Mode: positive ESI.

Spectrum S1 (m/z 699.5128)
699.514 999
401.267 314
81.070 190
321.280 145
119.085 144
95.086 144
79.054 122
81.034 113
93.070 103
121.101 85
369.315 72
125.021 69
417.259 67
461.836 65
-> By mass alone: 119.085 C9H11+, 95.086 C7H11+, 93.070 C7H9+, 81.070 C6H9+, 81.034 C5H5O+, 79.054 C6H7+. It comes off at 927 s.

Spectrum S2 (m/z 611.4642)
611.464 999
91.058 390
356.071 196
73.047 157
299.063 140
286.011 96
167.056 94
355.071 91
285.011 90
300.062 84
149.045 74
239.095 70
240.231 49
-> Tentative composition C37H64NaO5+. Another ion of the same compound would help confirm this. It comes off at 894 s.

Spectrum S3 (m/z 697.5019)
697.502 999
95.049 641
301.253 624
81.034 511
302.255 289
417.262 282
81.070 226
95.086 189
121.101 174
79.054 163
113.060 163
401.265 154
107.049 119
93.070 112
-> By mass alone: 113.060 C6H9O2+, 107.049 C7H7O+, 95.086 C7H11+, 95.049 C6H7O+, 93.070 C7H9+, 81.070 C6H9+, 81.034 C5H5O+, 79.054 C6H7+. Formula candidates: C36H74O10P+ 0.44; C41H70NaO7+ 0.23. It comes off at 907 s.

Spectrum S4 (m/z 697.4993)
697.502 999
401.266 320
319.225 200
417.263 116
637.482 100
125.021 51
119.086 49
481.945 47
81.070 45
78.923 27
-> By mass alone: 119.086 C9H11+, 81.070 C6H9+. It comes off at 901 s.

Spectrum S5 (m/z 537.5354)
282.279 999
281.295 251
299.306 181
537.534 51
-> [M+H]+ of C34H68N2O2; probably N-[2-(hexadecanoylamino)ethyl]hexadecanamide, CCCCCCCCCCCCCCCC(=O)NCCNC(=O)CCCCCCCCCCCCCCC or a near isomer. (p = 0.73). It comes off at 917 s.
Ranked candidates for C34H68N2O2 [M+H]+: N-[2-(hexadecanoylamino)ethyl]hexadecanamide, CCCCCCCCCCCCCCCC(=O)NCCNC(=O)CCCCCCCCCCCCCCC 73% | 2-hexyl-N-[2-(2-hexyldecanoylamino)ethyl]decanamide, CCCCCCCCC(CCCCCC)C(=O)NCCNC(=O)C(CCCCCC)CCCCCCCC 4% | not listed 23%
Peaks: 281.295: C18H37N2+ | 282.279: C18H36NO+ | 299.306: C18H39N2O+ | 537.534: precursor

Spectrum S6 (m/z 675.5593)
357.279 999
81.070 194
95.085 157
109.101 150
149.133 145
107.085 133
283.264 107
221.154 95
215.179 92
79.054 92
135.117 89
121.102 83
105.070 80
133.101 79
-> By mass alone: 149.133 C11H17+, 133.101 C10H13+, 109.101 C8H13+, 107.085 C8H11+, 105.070 C8H9+, 95.085 C7H11+, 81.070 C6H9+, 79.054 C6H7+. Formula candidates: C41H76N2O3P+ 0.10. It comes off at 893 s.

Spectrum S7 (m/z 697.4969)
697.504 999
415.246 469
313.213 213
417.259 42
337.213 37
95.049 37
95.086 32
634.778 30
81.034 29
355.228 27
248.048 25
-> By mass alone: 95.086 C7H11+, 95.049 C6H7O+, 81.034 C5H5O+. It comes off at 920 s.

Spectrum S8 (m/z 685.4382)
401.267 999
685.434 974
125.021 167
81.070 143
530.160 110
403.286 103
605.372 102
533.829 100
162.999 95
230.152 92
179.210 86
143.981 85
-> Tentative composition C42H63NaO4P+. Another ion of the same compound would help confirm this. It comes off at 907 s.

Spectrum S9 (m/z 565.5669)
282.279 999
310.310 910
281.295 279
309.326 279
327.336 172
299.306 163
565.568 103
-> [M+H]+ of C36H72N2O2; probably N-[2-(hexadecanoylamino)ethyl]octadecanamide, CCCCCCCCCCCCCCCCCC(=O)NCCNC(=O)CCCCCCCCCCCCCCC or a near isomer. Class: Fatty Acyls. (p = 0.73). It comes off at 919 s.
Ranked candidates for C36H72N2O2 [M+H]+: N-[2-(hexadecanoylamino)ethyl]octadecanamide, CCCCCCCCCCCCCCCCCC(=O)NCCNC(=O)CCCCCCCCCCCCCCC 73% | not listed 27%
Peaks: 281.295: C18H37N2+ | 282.279: C18H36NO+ | 299.306: C18H39N2O+ | 309.326: C20H41N2+ | 310.310: C20H40NO+ | 327.336: C20H43N2O+ | 565.568: precursor

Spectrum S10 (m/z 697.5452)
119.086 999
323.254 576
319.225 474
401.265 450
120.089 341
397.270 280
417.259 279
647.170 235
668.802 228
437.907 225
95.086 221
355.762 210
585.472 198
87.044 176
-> By mass alone: 119.086 C9H11+, 95.086 C7H11+, 87.044 C4H7O2+. It comes off at 893 s.

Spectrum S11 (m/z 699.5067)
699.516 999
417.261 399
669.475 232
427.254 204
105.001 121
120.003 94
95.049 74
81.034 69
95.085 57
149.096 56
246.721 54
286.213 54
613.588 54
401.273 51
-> By mass alone: 95.085 C7H11+, 95.049 C6H7O+, 81.034 C5H5O+. It comes off at 908 s.

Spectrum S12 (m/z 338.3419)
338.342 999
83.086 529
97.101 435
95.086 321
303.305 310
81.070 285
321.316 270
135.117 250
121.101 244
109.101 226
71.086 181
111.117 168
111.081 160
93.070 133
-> C22H44NO+; most likely C22H43NO as [M+H]+. No structure assigned. Class: Fatty Acyls. (p = 0.96). It comes off at 890 s.
Peaks: 71.086: C5H11+ | 81.070: C6H9+ | 83.086: C6H11+ | 93.070: C7H9+ | 95.086: C7H11+ | 97.101: C7H13+ | 109.101: C8H13+ | 111.081: C7H11O+ | 111.117: C8H15+ | 303.305: C22H39+ | 321.316: C22H41O+ | 338.342: precursor

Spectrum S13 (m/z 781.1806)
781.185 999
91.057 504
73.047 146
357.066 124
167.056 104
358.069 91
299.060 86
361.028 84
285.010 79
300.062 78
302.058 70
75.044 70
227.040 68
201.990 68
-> By mass alone: 75.044 C3H7O2+. It comes off at 927 s.

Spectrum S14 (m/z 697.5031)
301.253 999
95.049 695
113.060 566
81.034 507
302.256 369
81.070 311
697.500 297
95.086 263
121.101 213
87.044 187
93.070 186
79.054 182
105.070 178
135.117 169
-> By mass alone: 113.060 C6H9O2+, 105.070 C8H9+, 95.086 C7H11+, 95.049 C6H7O+, 93.070 C7H9+, 87.044 C4H7O2+, 81.070 C6H9+, 81.034 C5H5O+, 79.054 C6H7+. Formula candidates: C43H69O7+ 0.33. It comes off at 909 s.

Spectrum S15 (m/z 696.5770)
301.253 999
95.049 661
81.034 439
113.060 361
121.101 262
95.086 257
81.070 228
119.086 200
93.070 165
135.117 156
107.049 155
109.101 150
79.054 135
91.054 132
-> Tentative composition C41H78NO7+. (p = 0.65). It comes off at 914 s.
Peaks: 79.054: C6H7+ | 81.034: C5H5O+ | 81.070: C6H9+ | 91.054: C7H7+ | 93.070: C7H9+ | 95.049: C6H7O+ | 95.086: C7H11+ | 107.049: C7H7O+ | 109.101: C8H13+ | 113.060: C6H9O2+ | 119.086: C9H11+ | 301.253: C21H33O+

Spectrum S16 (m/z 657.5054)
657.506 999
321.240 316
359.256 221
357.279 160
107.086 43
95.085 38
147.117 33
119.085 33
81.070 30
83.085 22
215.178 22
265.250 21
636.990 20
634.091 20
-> Tentative composition C39H70NaO6+. It comes off at 890 s.
Peaks: 81.070: C6H9+ | 83.085: C6H11+ | 95.085: C7H11+ | 107.086: C8H11+ | 119.085: C9H11+ | 147.117: C11H15+ | 265.250: C16H34NaO+ | 321.240: C18H34NaO3+ | 357.279: C24H37O2+ | 359.256: C21H36NaO3+ | 657.506: precursor

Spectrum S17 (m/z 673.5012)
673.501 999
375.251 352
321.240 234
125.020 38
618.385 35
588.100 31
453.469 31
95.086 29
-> By mass alone: 95.086 C7H11+. Formula candidates: C39H70NaO7+ 0.21. It comes off at 912 s.

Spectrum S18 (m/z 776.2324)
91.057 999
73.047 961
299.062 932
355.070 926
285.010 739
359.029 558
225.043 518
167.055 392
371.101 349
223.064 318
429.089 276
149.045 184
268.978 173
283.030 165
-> Likely siloxane background ion. (p = 0.95). It comes off at 925 s.

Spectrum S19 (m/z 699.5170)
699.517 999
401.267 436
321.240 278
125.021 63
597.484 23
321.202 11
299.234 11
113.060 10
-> Tentative composition C41H72NaO7+. A better scan would help confirm this. (p = 0.74). It comes off at 916 s.
Peaks: 125.021: C4H6NaO3+ | 321.240: C18H34NaO3+ | 401.267: C23H38NaO4+ | 597.484: C37H66NaO4+ | 699.517: precursor

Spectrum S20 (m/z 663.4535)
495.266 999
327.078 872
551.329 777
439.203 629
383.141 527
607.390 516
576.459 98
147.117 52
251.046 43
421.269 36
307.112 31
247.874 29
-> Losses from the precursor: C4H8 to 607.390. By mass alone: 147.117 C11H15+. It comes off at 896 s.

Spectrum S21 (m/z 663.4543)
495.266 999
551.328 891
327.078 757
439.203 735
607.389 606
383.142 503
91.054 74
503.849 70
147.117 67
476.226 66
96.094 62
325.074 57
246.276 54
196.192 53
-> Formula candidates: C42H64O4P+ 0.61. Top candidate: [M+H]+ of C42H63O4P. Under C42H64O4P+: fragment formulas: 551.328 C34H48O4P+, 495.266 C30H40O4P+, 439.203 C26H32O4P+, 383.142 C22H24O4P+, 327.078 C18H16O4P+, 147.117 C11H15+, 91.054 C7H7+. It comes off at 918 s.

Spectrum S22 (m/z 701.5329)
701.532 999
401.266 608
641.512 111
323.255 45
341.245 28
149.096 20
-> Losses from the precursor: C2H4O2 to 641.512. It comes off at 906 s.

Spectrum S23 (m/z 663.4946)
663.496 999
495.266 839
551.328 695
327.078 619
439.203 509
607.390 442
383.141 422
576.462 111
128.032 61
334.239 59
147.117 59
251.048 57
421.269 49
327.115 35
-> Tentative composition C36H68N2NaO7+. Another ion of the same compound would help confirm this. Some main peaks are unassigned, so the spectrum may be mixed. It comes off at 892 s.

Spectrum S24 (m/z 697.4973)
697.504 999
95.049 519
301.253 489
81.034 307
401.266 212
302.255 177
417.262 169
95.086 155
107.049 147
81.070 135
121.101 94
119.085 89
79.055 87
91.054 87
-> By mass alone: 119.085 C9H11+, 107.049 C7H7O+, 95.086 C7H11+, 95.049 C6H7O+, 91.054 C7H7+, 81.070 C6H9+, 81.034 C5H5O+, 79.055 C6H7+. Often a marker: 91.054 (benzyl or tropylium); isomers are possible. It comes off at 906 s.

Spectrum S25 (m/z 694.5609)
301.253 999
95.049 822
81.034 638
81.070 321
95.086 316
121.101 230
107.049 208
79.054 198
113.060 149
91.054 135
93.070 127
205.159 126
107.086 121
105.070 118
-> Tentative composition C41H76NO7+. Another ion of the same compound would help confirm this. (p = 0.58). It comes off at 914 s.
Peaks: 79.054: C6H7+ | 81.034: C5H5O+ | 81.070: C6H9+ | 91.054: C7H7+ | 93.070: C7H9+ | 95.049: C6H7O+ | 95.086: C7H11+ | 105.070: C8H9+ | 107.049: C7H7O+ | 107.086: C8H11+ | 113.060: C6H9O2+ | 205.159: C14H21O+ | 301.253: C21H33O+

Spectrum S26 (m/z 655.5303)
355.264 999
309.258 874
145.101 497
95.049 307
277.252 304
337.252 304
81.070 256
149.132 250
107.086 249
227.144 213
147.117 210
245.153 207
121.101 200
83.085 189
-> C42H71O5+; most likely C42H70O5 as [M+H]+. No structure assigned. Class: Steroids and steroid derivatives. (p = 0.81). It comes off at 888 s.
Ranked candidates for C42H70O5 [M+H]+: 12-keto lithocholic acid-oleic acid, CCCCCCCCC=CCCCCCCCC(=O)OC1CCC2(C)C(CCC3C2CC(=O)C2(C)C(C(C)CCC(=O)O)CCC32)C1 (in silico) 15% | not listed 85%
Peaks: 81.070: C6H9+ | 83.085: C6H11+ | 95.049: C6H7O+ | 107.086: C8H11+ | 145.101: C11H13+ | 147.117: C11H15+ | 149.132: C11H17+ | 227.144: C16H19O+ | 245.153: C16H21O2+ | 277.252: C19H33O+ | 309.258: C23H33+ | 337.252: C24H33O+ | 355.264: C24H35O2+

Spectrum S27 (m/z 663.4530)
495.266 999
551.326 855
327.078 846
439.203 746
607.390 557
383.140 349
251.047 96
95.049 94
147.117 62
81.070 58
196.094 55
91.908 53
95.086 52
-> Losses from the precursor: C4H8 to 607.390. By mass alone: 147.117 C11H15+, 95.086 C7H11+, 95.049 C6H7O+, 81.070 C6H9+. It comes off at 911 s.

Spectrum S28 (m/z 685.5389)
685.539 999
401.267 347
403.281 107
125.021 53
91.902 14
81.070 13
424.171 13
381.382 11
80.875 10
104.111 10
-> Formula candidates: C41H74NaO6+ 0.12. It comes off at 895 s.

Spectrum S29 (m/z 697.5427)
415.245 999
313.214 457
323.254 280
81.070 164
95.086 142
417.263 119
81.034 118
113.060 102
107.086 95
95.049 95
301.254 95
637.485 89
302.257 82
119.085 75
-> By mass alone: 119.085 C9H11+, 113.060 C6H9O2+, 107.086 C8H11+, 95.086 C7H11+, 95.049 C6H7O+, 81.070 C6H9+, 81.034 C5H5O+. It comes off at 916 s.

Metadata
Organisms in the study include: Homo sapiens, Solanum lycopersicum
MS platform: Q Exactive
Study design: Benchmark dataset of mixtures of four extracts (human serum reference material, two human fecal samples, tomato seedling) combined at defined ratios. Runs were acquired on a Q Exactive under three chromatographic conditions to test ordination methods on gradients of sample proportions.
Group: mixture percent fecal 1_fecal 2_tomato_serum: 50_50_0_0
Material: mixture of extracts
Method: C18-polar chromatography, positive mode, Q Exactive
Extract: 70/30 methanol/water, SPE
Study: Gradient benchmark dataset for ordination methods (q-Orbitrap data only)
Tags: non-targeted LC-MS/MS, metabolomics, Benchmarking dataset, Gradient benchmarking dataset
